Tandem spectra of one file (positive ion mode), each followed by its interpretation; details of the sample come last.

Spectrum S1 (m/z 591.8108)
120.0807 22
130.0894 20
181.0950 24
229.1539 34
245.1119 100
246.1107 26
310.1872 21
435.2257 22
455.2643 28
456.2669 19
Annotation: No confident formula. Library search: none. It comes off at 5.1 min.

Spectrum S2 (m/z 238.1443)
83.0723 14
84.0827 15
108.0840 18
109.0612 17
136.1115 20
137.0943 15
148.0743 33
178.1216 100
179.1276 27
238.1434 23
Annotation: Best ion formula, uncertain: C13H20NO3+. Estimated probability 0.71. It comes off at 5.1 min.
Fragment ions: 84.0827 = C5H10N+ (loss of C8H10O3) | 136.1115 = C9H14N+ (loss of C4H6O3) | 137.0943 = C9H13O+ (loss of C4H7NO2) | 148.0743 = C9H10NO+ (loss of C4H10O2) | 178.1216 = C11H16NO+ (loss of C2H4O2) | 238.1434 = C13H20NO3+ (precursor)

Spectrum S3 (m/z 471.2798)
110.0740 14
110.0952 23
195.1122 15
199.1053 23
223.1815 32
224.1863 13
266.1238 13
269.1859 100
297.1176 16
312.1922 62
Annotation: No confident formula. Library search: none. It comes off at 4.9 min.

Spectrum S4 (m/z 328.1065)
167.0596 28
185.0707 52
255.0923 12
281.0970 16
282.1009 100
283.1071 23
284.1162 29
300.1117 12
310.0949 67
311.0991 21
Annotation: Ion C20H14N3O2+, likely [M+H]+ of C20H13N3O2; structure open. Estimated probability 0.83. It comes off at 5.0 min.
Possible structures for C20H13N3O2 [M+H]+ (probability): 1-(1H-indol-3-yl)-9H-pyrido[3,4-b]indole-3-carboxylic acid, O=C(O)c1cc2c([nH]c3ccccc32)c(-c2c[nH]c3ccccc23)n1, p=0.45 | Bisindolylmaleimide, O=C1N=C(O)C(c2c[nH]c3ccccc23)=C1c1c[nH]c2ccccc12, p=0.03 | not listed, p=0.52
Fragment ions: 167.0596 = C11H7N2+ (loss of C9H7NO2) | 185.0707 = C11H9N2O+ (loss of C9H5NO) | 255.0923 = C18H11N2+ (loss of C2H3NO2) | 282.1009 = C19H12N3+ (loss of CH2O2) | 284.1162 = C19H14N3+ (loss of CO2) | 300.1117 = C19H14N3O+ (loss of CO) | 310.0949 = C20H12N3O+ (loss of H2O)

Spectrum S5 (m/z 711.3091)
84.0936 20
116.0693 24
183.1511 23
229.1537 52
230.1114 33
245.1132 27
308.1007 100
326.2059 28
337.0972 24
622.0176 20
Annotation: Low-mass fragments fit 116.0693 C5H10NO2+. No confident formula. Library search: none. It comes off at 5.5 min.

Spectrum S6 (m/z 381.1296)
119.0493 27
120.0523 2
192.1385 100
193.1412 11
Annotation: Ion formula C20H22NaO6+; adduct and structure open. This ion alone may not settle the call. Much of the strong signal is not assigned to this ion. It comes off at 4.8 min.

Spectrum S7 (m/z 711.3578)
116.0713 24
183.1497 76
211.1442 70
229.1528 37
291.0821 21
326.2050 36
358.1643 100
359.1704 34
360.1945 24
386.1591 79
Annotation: Low-mass fragments fit 116.0713 C5H10NO2+. No confident formula. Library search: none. It comes off at 5.1 min.

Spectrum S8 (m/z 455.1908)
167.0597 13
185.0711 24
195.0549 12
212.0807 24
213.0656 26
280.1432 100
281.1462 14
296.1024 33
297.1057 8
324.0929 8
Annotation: Best ion formula, uncertain: C23H27N4O6+. Estimated probability 0.53. It comes off at 5.3 min.
Fragment ions: 167.0597 = C11H7N2+ | 185.0711 = C11H9N2O+ | 195.0549 = C12H7N2O+ | 212.0807 = C12H10N3O+ | 213.0656 = C12H9N2O2+ | 280.1432 = C17H18N3O+ (loss of C6H9NO5) | 296.1024 = C16H14N3O3+ (loss of C7H13NO3)

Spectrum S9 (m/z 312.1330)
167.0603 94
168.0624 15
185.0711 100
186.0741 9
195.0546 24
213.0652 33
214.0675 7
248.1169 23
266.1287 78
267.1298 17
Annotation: [M+H]+ of C17H17N3O3; best candidate, uncertain: CC(C)C(NC(=O)c1cc2c(cn1)[nH]c1ccccc12)C(=O)O. Estimated probability 0.58. It comes off at 5.6 min.
Possible structures for C17H17N3O3 [M+H]+ (probability): CC(C)C(NC(=O)c1cc2c(cn1)[nH]c1ccccc12)C(=O)O, p=0.58 | CC(C)C(NC(=O)c1nccc2c1[nH]c1ccccc12)C(=O)O (in silico), p=0.05 | not listed, p=0.37
Fragment ions: 167.0603 = C11H7N2+ (loss of C6H11NO3) | 185.0711 = C11H9N2O+ (loss of C6H9NO2) | 195.0546 = C12H7N2O+ (loss of C5H11NO2) | 213.0652 = C12H9N2O2+ (loss of C5H9NO) | 248.1169 = C16H14N3+ (loss of CH2O2 + H2O) | 266.1287 = C16H16N3O+ (loss of CH2O2)

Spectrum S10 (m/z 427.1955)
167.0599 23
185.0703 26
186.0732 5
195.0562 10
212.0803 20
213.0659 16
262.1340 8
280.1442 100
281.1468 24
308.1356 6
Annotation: [M+H]+ of C22H26N4O5; a weak lead is CCC(C)C(NC(=O)c1cc2c(cn1)[nH]c1ccccc12)C(=O)NC(C(=O)O)C(C)O or something close to it. Class: Carboxylic acids and derivatives. Estimated probability 0.50. It comes off at 5.4 min.
Possible structures for C22H26N4O5 [M+H]+ (probability): CC(C)CC(NC(=O)c1cc2c(cn1)[nH]c1ccccc12)C(=O)NC(C(=O)O)C(C)O, p=0.30 | CCC(C)C(NC(=O)c1cc2c(cn1)[nH]c1ccccc12)C(=O)NC(C(=O)O)C(C)O, p=0.29 | not listed, p=0.41
Fragment ions: 167.0599 = C11H7N2+ | 185.0703 = C11H9N2O+ | 195.0562 = C12H7N2O+ | 212.0803 = C12H10N3O+ | 213.0659 = C12H9N2O2+ | 262.1340 = C17H16N3+ (loss of C5H11NO5) | 280.1442 = C17H18N3O+ (loss of C5H9NO4)

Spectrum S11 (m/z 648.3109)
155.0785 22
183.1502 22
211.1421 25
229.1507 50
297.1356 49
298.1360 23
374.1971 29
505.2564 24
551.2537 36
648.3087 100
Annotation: Ion C31H43N7NaO7+, likely [M+Na]+ of C31H43N7O7; structure open. This ion alone may not settle the call. Estimated probability 0.72. It comes off at 5.0 min.
Fragment ions: 183.1502 = C10H19N2O+ | 229.1507 = C9H22N2NaO3+ | 648.3087 = C31H43N7NaO7+ (precursor)

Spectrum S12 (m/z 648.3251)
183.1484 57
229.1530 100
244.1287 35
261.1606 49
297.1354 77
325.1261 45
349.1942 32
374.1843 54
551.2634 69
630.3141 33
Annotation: Neutral losses: H2O to 630.3141. No confident formula. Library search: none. It comes off at 5.0 min.

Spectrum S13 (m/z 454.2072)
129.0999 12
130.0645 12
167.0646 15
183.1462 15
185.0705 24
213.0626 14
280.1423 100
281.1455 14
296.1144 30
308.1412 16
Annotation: Best ion formula, uncertain: C23H28N5O5+. This ion alone may not settle the call. Estimated probability 0.85. It comes off at 5.1 min.
Fragment ions: 130.0645 = C9H8N+ | 185.0705 = C11H9N2O+ | 213.0626 = C7H9N4O4+ | 296.1144 = C15H14N5O2+ (loss of C8H14O3) | 308.1412 = C18H18N3O2+ (loss of C5H10N2O3)

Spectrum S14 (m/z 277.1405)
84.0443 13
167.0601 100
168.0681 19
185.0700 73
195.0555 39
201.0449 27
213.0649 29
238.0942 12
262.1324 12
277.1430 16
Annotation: Best ion formula, uncertain: C14H22NaO4+. This ion alone may not settle the call. Much of the strong signal is not assigned to this ion. It comes off at 5.2 min.

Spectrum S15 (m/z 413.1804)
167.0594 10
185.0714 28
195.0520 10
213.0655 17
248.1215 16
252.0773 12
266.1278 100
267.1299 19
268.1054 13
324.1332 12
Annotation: [M+H]+ of C21H24N4O5; probably CC(C)C(NC(=O)c1cc2c(cn1)[nH]c1ccccc12)C(=O)NC(C(=O)O)C(C)O or a near isomer. Estimated probability 0.71. It comes off at 5.1 min.
Possible structures for C21H24N4O5 [M+H]+ (probability): CC(C)C(NC(=O)c1cc2c(cn1)[nH]c1ccccc12)C(=O)NC(C(=O)O)C(C)O, p=0.71 | not listed, p=0.29
Fragment ions: 167.0594 = C11H7N2+ | 185.0714 = C11H9N2O+ | 195.0520 = C7H7N4O3+ | 213.0655 = C12H9N2O2+ | 248.1215 = C9H18N3O5+ (loss of C12H7N) | 252.0773 = C14H10N3O2+ (loss of C7H15NO3) | 266.1278 = C16H16N3O+ (loss of C5H9NO4) | 324.1332 = C18H18N3O3+ (loss of C3H7NO2)

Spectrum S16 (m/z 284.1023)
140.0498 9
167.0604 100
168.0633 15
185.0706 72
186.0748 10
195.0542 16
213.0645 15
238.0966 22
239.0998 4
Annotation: [M+H]+ of C15H13N3O3; best candidate, uncertain: 2-(9H-pyrido[3,4-b]indole-3-carbonylamino)propanoic acid, CC(NC(=O)c1cc2c(cn1)[nH]c1ccccc12)C(=O)O. Class: Indoles and derivatives. Estimated probability 0.51. It comes off at 4.9 min.
Possible structures for C15H13N3O3 [M+H]+ (probability): 2-(9H-pyrido[3,4-b]indole-3-carbonylamino)propanoic acid, CC(NC(=O)c1cc2c(cn1)[nH]c1ccccc12)C(=O)O, p=0.51 | CC(NC(=O)c1nccc2c1[nH]c1ccccc12)C(=O)O (in silico), p=0.08 | not listed, p=0.41
Fragment ions: 140.0498 = C10H6N+ (loss of C5H8N2O3) | 167.0604 = C11H7N2+ (loss of C4H7NO3) | 185.0706 = C11H9N2O+ (loss of C4H5NO2) | 195.0542 = C12H7N2O+ (loss of C3H7NO2) | 213.0645 = C12H9N2O2+ (loss of C3H5NO) | 238.0966 = C14H12N3O+ (loss of CH2O2)

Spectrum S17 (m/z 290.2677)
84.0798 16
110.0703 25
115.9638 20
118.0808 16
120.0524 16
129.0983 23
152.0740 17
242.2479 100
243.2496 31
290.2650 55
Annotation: Low-mass fragments fit 84.0798 C5H10N+. Possible markers: 84.0798 (lysine or pipecolate immonium). No confident formula. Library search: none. It comes off at 5.4 min.

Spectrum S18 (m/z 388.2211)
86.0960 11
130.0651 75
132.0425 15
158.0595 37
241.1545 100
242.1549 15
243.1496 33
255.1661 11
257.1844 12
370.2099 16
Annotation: Best ion formula, uncertain: C21H30N3O4+. This scan alone may not settle the call. Estimated probability 0.73. It comes off at 5.0 min.
Fragment ions: 86.0960 = C5H12N+ | 130.0651 = C9H8N+ | 158.0595 = C10H8NO+ | 241.1545 = C12H21N2O3+ (loss of C9H9NO) | 243.1496 = C15H19N2O+ (loss of C6H11NO3) | 257.1844 = C13H25N2O3+ (loss of C8H5NO) | 370.2099 = C21H28N3O3+ (loss of H2O)

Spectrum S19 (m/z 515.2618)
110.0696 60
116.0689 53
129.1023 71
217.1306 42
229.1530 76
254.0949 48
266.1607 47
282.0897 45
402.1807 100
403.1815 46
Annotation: Low-mass fragments fit 116.0689 C5H10NO2+. No confident formula. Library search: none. It comes off at 4.8 min.

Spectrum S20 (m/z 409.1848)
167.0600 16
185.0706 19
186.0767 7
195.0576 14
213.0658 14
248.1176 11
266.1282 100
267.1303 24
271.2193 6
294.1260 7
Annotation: [M+H]+ of C22H24N4O4; a weak lead is CC(C)C(NC(=O)c1cc2c(cn1)[nH]c1ccccc12)C(=O)N1CCCC1C(=O)O or something close to it. Estimated probability 0.60. It comes off at 5.5 min.
Possible structures for C22H24N4O4 [M+H]+ (probability): CC(C)C(NC(=O)c1cc2c(cn1)[nH]c1ccccc12)C(=O)N1CCCC1C(=O)O, p=0.60 | not listed, p=0.40
Fragment ions: 167.0600 = C11H7N2+ | 185.0706 = C11H9N2O+ | 195.0576 = C12H7N2O+ | 213.0658 = C12H9N2O2+ (loss of C10H16N2O2) | 248.1176 = C16H14N3+ (loss of C6H11NO4) | 266.1282 = C16H16N3O+ (loss of C6H9NO3) | 294.1260 = C17H16N3O2+ (loss of C5H9NO2)

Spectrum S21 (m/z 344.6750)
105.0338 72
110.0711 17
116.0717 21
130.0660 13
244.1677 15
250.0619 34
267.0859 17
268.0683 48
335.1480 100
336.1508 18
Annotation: Low-mass fragments fit 116.0717 C5H10NO2+. No confident formula. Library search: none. It comes off at 5.6 min.

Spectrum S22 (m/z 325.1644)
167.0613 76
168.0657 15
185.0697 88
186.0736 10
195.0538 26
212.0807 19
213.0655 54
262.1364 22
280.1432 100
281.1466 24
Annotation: Ion C18H21N4O2+, likely [M+H]+ of C18H20N4O2; structure open. Estimated probability 0.81. It comes off at 5.5 min.
Fragment ions: 167.0613 = C11H7N2+ (loss of C7H14N2O2) | 185.0697 = C11H9N2O+ (loss of C7H12N2O) | 195.0538 = C12H7N2O+ (loss of C6H14N2O) | 212.0807 = C12H10N3O+ (loss of C6H11NO) | 213.0655 = C12H9N2O2+ (loss of C6H12N2) | 262.1364 = C17H16N3+ (loss of CH5NO2) | 280.1432 = C17H18N3O+ (loss of CH3NO)

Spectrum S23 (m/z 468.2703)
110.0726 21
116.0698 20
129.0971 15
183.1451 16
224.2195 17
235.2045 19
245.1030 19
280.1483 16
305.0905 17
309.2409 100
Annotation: Low-mass fragments fit 116.0698 C5H10NO2+. No confident formula. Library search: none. It comes off at 5.0 min.

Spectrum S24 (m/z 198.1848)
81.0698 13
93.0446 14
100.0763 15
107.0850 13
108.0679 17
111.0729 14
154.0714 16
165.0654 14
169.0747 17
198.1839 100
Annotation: Best ion formula, uncertain: C12H24NO+. Much of the strong signal is not assigned to this ion. It comes off at 4.9 min.

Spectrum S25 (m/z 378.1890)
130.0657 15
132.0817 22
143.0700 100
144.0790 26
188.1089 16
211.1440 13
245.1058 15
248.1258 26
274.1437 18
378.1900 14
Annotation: Ion C20H28NO6+, likely [M+H]+ of C20H27NO6; structure open. This scan alone may not settle the call. Estimated probability 0.75. It comes off at 5.6 min.
Possible structures for C20H27NO6 [M+H]+ (probability): C=C(C)C(=O)OCC(O)CN(CC(O)COC(=O)C(=C)C)c1ccccc1, p=0.27 | not listed, p=0.73
Fragment ions: 130.0657 = C9H8N+ | 132.0817 = C9H10N+ | 143.0700 = C7H11O3+ | 188.1089 = C12H14NO+ (loss of C8H14O5) | 274.1437 = C16H20NO3+ (loss of C4H8O3) | 378.1900 = C20H28NO6+ (precursor)

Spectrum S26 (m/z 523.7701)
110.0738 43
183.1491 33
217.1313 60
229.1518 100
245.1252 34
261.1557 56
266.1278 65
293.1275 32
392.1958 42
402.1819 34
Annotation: No confident formula. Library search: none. It comes off at 5.0 min.

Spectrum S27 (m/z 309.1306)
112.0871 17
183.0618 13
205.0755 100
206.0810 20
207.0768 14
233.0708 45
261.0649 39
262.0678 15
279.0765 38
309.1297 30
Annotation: No confident formula. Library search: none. It comes off at 5.2 min.

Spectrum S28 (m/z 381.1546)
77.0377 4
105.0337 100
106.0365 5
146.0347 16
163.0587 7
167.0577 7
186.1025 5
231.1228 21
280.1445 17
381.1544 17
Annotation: Candidate ion formulas, none certain: C20H21N4O4+, score 0.13. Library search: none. It comes off at 5.2 min.

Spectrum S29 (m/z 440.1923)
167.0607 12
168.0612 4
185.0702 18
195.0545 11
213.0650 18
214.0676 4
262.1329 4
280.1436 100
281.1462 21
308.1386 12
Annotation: Ion C22H26N5O5+, likely [M+H]+ of C22H25N5O5; structure open. Estimated probability 0.78. It comes off at 5.1 min.
Possible structures for C22H25N5O5 [M+H]+ (probability): CC(C)CC(NC(=O)c1cc2c(cn1)[nH]c1ccccc12)C(=O)NC(CC(N)=O)C(=O)O (in silico), p=0.18 | not listed, p=0.82
Fragment ions: 167.0607 = C11H7N2+ | 185.0702 = C11H9N2O+ | 195.0545 = C12H7N2O+ | 213.0650 = C12H9N2O2+

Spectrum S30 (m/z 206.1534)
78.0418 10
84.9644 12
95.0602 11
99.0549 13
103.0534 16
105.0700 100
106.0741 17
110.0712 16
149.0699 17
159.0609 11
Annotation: Best ion formula, uncertain: C13H20NO+. Estimated probability 0.80. It comes off at 4.8 min.
Fragment ions: 103.0534 = C8H7+ (loss of C5H13NO) | 105.0700 = C8H9+ (loss of C5H11NO)

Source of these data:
Source given for the study: environmental samples
Acquired on: maXis
Preparation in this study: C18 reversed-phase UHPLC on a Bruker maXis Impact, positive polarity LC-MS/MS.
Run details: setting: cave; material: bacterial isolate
Project: Cave Bacteria Metabolic Profiling
Keywords: Cave Bacteria
Repository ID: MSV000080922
